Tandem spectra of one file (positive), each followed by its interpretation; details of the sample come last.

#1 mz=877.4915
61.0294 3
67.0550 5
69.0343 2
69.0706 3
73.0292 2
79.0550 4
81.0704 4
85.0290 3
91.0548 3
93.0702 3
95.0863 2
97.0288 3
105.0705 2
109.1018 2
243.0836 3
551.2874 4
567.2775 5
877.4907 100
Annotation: Low-mass fragments fit 97.0288 C5H5O2+, 93.0702 C7H9+. Formula: undetermined. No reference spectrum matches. Energy setting: 27.5.

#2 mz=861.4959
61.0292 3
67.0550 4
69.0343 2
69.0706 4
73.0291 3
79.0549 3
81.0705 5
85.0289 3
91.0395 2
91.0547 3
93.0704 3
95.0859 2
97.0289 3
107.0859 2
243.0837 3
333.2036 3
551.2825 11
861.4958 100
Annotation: Low-mass fragments fit 107.0859 C8H11+, 97.0289 C5H5O2+, 95.0859 C7H11+, 91.0547 C7H7+. Possible markers: 91.0547 (benzyl or tropylium). Formula: undetermined. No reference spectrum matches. Energy setting: 27.5.

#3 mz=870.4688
67.0550 24 C5H7+
69.0706 8 C5H9+
79.0549 17 C6H7+
81.0341 42 C5H5O+
81.0705 32 C6H9+
83.0862 14 C6H11+
91.0547 14 C7H7+
93.0704 24 C7H9+
95.0497 14 C6H7O+
95.0860 9 C7H11+
105.0702 8 C8H9+
107.0859 13 C8H11+
121.1014 10 C9H13+
149.1325 13 C11H17+
193.1225 12 C12H17O2+
267.1591 42 C15H23O4+
269.1747 42 C15H25O4+
461.2896 100 C27H41O6+
Annotation: C40H72NO19+; most likely C40H68O19 as [M+NH4]+. No structure assigned. Estimated probability 0.75. Energy setting: 27.5.

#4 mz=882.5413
67.0550 9 C5H7+
71.0863 10 C5H11+
79.0549 7 C6H7+
81.0341 24 C5H5O+
81.0705 12 C6H9+
83.0862 12 C6H11+
85.0290 12 C4H5O2+
91.0548 8 C7H7+
95.0496 10 C6H7O+
95.0861 10 C7H11+
175.1117 6 C12H15O+
193.1223 19 C12H17O2+
211.1327 26 C12H19O3+
267.1587 10 C15H23O4+
285.1695 28 C15H25O5+
313.2735 33 C19H37O3+
505.3881 8 C31H53O5+
523.3992 100 C31H55O6+
Annotation: C43H80NO17+; most likely C43H76O17 as [M+NH4]+. No structure assigned. Estimated probability 0.81. Energy setting: 27.5.

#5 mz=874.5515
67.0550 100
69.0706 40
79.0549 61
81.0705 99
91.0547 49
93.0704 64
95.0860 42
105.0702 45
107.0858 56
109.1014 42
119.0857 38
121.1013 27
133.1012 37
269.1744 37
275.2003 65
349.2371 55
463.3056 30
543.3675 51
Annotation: Low-mass fragments fit 133.1012 C10H13+, 121.1013 C9H13+, 119.0857 C9H11+, 109.1014 C8H13+, 107.0858 C8H11+, 105.0702 C8H9+, 95.0860 C7H11+, 93.0704 C7H9+, 91.0547 C7H7+. Possible markers: 91.0547 (benzyl or tropylium). Formula: undetermined. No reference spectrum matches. Energy setting: 27.5.

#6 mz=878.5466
67.0551 31 C5H7+
69.0707 12 C5H9+
71.0863 21 C5H11+
79.0549 43 C6H7+
81.0706 30 C6H9+
85.1018 13 C6H13+
91.0548 33 C7H7+
93.0704 45 C7H9+
95.0497 12 C6H7O+
95.0860 30 C7H11+
105.0703 27 C8H9+
119.0858 16 C9H11+
147.1169 28 C11H15+
171.1168 19 C13H15+
207.1382 17 C13H19O2+
281.1747 50 C16H25O4+
313.2737 53 C19H37O3+
519.4044 100 C32H55O5+
Annotation: C44H80NO16+; most likely C44H76O16 as [M+NH4]+. No structure assigned. Estimated probability 0.77. Energy setting: 27.5.

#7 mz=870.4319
67.0550 46 C5H7+
79.0548 46 C6H7+
81.0341 93 C5H5O+
81.0705 50 C6H9+
83.0861 30 C6H11+
85.0290 41 C4H5O2+
91.0547 46 C7H7+
93.0704 31 C7H9+
95.0496 41 C6H7O+
105.0702 30 C8H9+
119.0857 28 C9H11+
193.1223 83 C12H17O2+
211.1327 100 C12H19O3+
267.1589 35 C15H23O4+
285.1693 68 C15H25O5+
301.1643 59 C15H25O6+
439.2689 28 C24H39O7+
511.2895 77 C27H43O9+
Annotation: Best ion formula, uncertain: C39H68NO20+. Energy setting: 27.5.

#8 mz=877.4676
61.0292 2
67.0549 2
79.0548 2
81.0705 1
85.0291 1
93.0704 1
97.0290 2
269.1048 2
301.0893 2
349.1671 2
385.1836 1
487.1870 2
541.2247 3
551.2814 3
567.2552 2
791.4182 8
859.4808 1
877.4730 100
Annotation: Low-mass fragments fit 93.0704 C7H9+. Formula: undetermined. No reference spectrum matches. Energy setting: 27.5.

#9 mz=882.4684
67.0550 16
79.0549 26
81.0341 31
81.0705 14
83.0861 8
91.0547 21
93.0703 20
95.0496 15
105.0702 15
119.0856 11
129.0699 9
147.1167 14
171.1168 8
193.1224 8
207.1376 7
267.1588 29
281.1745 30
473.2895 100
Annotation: Low-mass fragments fit 171.1168 C13H15+, 147.1167 C11H15+, 129.0699 C10H9+, 119.0856 C9H11+, 105.0702 C8H9+, 95.0496 C6H7O+, 93.0703 C7H9+, 91.0547 C7H7+. Possible markers: 91.0547 (benzyl or tropylium). Formula: undetermined. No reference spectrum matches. Energy setting: 27.5.

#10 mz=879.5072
61.0292 4 C2H5O2+
67.0549 7 C5H7+
69.0344 3 C4H5O+
69.0705 5 C5H9+
73.0291 3 C3H5O2+
79.0549 5 C6H7+
81.0341 3 C5H5O+
81.0705 7 C6H9+
85.0289 5 C4H5O2+
91.0548 5 C7H7+
93.0703 4 C7H9+
95.0859 3 C7H11+
97.0290 4 C5H5O2+
105.0702 4 C8H9+
243.0837 4 C9H16NaO6+
551.2798 6
569.2926 8 C27H46NaO11+
879.5067 100 C45H76NaO15+ precursor
Annotation: C45H76NaO15+; most likely C45H76O15 as [M+Na]+. No structure assigned. Estimated probability 0.72. Energy setting: 27.5.

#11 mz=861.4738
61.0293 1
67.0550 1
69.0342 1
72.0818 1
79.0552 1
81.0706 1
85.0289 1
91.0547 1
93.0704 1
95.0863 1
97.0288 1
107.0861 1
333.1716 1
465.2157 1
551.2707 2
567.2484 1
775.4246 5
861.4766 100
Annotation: Low-mass fragments fit 97.0288 C5H5O2+, 85.0289 C4H5O2+. Formula: undetermined. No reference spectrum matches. Energy setting: 27.5.

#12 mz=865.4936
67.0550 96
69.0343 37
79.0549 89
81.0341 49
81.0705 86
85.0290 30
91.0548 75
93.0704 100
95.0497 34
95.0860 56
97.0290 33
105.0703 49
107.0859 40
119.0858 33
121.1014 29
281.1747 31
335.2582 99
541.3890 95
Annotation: Mass differences fit C12H20O10 to 541.3890. Low-mass fragments fit 121.1014 C9H13+, 119.0858 C9H11+, 107.0859 C8H11+, 105.0703 C8H9+. Formula: undetermined. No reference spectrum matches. Energy setting: 27.5.

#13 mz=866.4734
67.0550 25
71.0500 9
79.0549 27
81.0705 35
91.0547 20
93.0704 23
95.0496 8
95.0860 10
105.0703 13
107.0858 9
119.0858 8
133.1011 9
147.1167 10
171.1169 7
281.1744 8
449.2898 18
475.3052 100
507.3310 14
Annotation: Low-mass fragments fit 171.1169 C13H15+, 147.1167 C11H15+, 133.1011 C10H13+, 119.0858 C9H11+, 107.0858 C8H11+, 105.0703 C8H9+, 95.0860 C7H11+, 95.0496 C6H7O+, 93.0704 C7H9+. Formula: undetermined. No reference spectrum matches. Energy setting: 27.5.

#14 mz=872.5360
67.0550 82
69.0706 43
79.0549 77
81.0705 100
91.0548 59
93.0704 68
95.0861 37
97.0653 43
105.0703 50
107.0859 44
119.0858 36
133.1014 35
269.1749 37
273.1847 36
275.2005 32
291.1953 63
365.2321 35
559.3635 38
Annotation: Low-mass fragments fit 133.1014 C10H13+, 119.0858 C9H11+, 107.0859 C8H11+, 105.0703 C8H9+, 97.0653 C6H9O+. Formula: undetermined. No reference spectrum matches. Energy setting: 27.5.

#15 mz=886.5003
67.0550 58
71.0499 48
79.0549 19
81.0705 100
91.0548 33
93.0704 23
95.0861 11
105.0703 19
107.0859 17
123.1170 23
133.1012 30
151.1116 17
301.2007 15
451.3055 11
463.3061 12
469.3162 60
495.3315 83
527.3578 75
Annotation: Low-mass fragments fit 151.1116 C10H15O+, 133.1012 C10H13+, 123.1170 C9H15+, 107.0859 C8H11+, 105.0703 C8H9+. Formula: undetermined. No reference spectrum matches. Energy setting: 27.5.

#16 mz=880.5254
67.0550 17 C5H7+
71.0863 20 C5H11+
79.0549 16 C6H7+
81.0705 22 C6H9+
83.0862 12 C6H11+
85.1018 12 C6H13+
93.0704 27 C7H9+
95.0860 39 C7H11+
107.0859 23 C8H11+
121.1013 11 C9H13+
135.1169 42 C10H15+
145.1012 24 C11H13+
163.1118 55 C11H15O+
181.1222 8 C11H17O2+
227.1277 57 C12H19O4+
283.1538 92 C15H23O5+
313.2734 88 C19H37O3+
521.3836 100 C31H53O6+
Annotation: C43H78NO17+; most likely C43H74O17 as [M+NH4]+. No structure assigned. Estimated probability 0.76. Energy setting: 27.5.

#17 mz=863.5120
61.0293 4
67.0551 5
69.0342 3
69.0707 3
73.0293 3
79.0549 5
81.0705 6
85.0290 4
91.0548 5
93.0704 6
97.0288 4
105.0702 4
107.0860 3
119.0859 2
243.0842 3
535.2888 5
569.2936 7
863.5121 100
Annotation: Low-mass fragments fit 119.0859 C9H11+, 107.0860 C8H11+, 105.0702 C8H9+, 97.0288 C5H5O2+. Formula: undetermined. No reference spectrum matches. Energy setting: 27.5.

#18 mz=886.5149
67.0550 47 C5H7+
69.0706 21 C5H9+
79.0548 23 C6H7+
81.0705 30 C6H9+
91.0548 15 C7H7+
93.0704 17 C7H9+
95.0859 13 C7H11+
97.1017 14 C7H13+
107.0859 13 C8H11+
109.1014 32 C8H13+
119.0857 14 C9H11+
125.0961 13 C8H13O+
223.1326 14 C13H19O3+
229.1433 28 C12H21O4+
273.1844 13 C18H25O2+
291.1952 100 C18H27O3+
365.2321 33 C21H33O5+
519.3309 27 C30H47O7+
Annotation: C45H76NO16+; most likely C45H72O16 as [M+NH4]+. No structure assigned. Estimated probability 0.81. Energy setting: 27.5.

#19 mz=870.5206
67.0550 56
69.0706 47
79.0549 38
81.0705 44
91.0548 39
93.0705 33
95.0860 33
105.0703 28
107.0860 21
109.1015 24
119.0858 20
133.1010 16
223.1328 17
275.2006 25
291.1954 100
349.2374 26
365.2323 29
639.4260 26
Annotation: Low-mass fragments fit 133.1010 C10H13+, 119.0858 C9H11+, 109.1015 C8H13+, 107.0860 C8H11+, 105.0703 C8H9+. Formula: undetermined. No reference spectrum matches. Energy setting: 27.5.

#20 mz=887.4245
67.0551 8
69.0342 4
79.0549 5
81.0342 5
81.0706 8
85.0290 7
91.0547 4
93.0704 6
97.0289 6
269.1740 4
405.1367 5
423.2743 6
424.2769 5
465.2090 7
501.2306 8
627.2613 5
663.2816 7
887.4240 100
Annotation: Formula: undetermined. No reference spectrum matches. Energy setting: 27.5.

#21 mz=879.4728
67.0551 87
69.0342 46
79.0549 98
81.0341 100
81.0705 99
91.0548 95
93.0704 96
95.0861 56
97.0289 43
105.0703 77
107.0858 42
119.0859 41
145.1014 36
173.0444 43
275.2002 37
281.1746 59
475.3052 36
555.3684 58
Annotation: Mass differences fit C12H20O10 to 555.3684. Low-mass fragments fit 173.0444 C7H9O5+, 145.1014 C11H13+, 119.0859 C9H11+, 107.0858 C8H11+, 105.0703 C8H9+, 93.0704 C7H9+. Formula: undetermined. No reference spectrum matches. Energy setting: 27.5.

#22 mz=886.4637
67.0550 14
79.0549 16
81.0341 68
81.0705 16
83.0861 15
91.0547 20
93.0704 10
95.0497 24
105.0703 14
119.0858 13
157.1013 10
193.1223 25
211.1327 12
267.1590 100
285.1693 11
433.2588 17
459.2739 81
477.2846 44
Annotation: Low-mass fragments fit 157.1013 C12H13+, 119.0858 C9H11+, 105.0703 C8H9+. Formula: undetermined. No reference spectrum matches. Energy setting: 27.5.

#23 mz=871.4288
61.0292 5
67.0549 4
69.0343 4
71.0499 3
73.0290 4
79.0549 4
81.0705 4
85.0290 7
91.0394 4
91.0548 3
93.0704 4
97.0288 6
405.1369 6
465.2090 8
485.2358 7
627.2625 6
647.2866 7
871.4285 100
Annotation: Low-mass fragments fit 97.0288 C5H5O2+, 93.0704 C7H9+, 91.0394 C3H7O3+. Formula: undetermined. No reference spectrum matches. Energy setting: 27.5.

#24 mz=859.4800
61.0292 4 C2H5O2+
67.0550 7 C5H7+
69.0342 4 C4H5O+
69.0707 3 C5H9+
79.0549 5 C6H7+
81.0705 8 C6H9+
85.0291 5 C4H5O2+
91.0548 4 C7H7+
93.0705 4 C7H9+
95.0861 3 C7H11+
97.0288 4 C5H5O2+
105.0702 5 C8H9+
107.0857 3 C8H11+
243.0841 4 C9H16NaO6+
549.2665 5 C27H42NaO10+
551.2827 8 C27H44NaO10+
841.4668 4
859.4800 100 C45H72NaO14+ precursor
Annotation: Best ion formula, uncertain: C45H72NaO14+. Estimated probability 0.65. Energy setting: 27.5.

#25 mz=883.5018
67.0550 2 C5H7+
69.0342 3 C4H5O+
73.0292 2 C3H5O2+
79.0548 2 C6H7+
81.0706 2 C6H9+
85.0290 5 C4H5O2+
91.0396 3 C3H7O3+
91.0550 2 C7H7+
97.0287 4 C5H5O2+
101.0241 2 C4H5O3+
243.0856 3 C11H15O6+
347.0952 2 C12H20NaO10+
405.1360 5 C15H26NaO11+
465.2094 8 C22H34NaO9+
497.3089 5 C25H46NaO8+
627.2638 7 C28H44NaO14+
659.3663 5
883.5018 100 C44H76NaO16+ precursor
Annotation: C44H76NaO16+; most likely C44H76O16 as [M+Na]+. No structure assigned. Estimated probability 0.80. Energy setting: 27.5.

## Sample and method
Source given for the study: Cheniella glauca
Instrument: Q Exactive
Dataset: Reference metabolome of Cheniella glauca, several tissues, redundant spectra removed
